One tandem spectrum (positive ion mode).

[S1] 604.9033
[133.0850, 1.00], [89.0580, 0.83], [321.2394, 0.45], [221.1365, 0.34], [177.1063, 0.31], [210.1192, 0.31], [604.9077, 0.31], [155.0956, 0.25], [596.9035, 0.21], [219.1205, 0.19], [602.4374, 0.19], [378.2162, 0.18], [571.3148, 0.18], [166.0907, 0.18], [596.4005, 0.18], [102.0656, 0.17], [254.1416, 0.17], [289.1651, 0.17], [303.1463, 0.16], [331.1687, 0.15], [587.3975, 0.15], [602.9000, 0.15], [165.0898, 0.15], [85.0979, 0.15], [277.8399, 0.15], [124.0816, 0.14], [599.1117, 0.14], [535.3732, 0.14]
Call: By mass alone: 102.0656 C3H8N3O+. No formula scored well. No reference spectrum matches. Eluted at 401 s.

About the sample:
Species: Homo sapiens
Mass spectrometer: maXis impact HD
Sample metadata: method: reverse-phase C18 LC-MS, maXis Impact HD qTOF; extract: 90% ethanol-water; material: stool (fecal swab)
Project: American Gut Phase 1 - Metabolomics
Tags: human, stool, fecal, metabolome
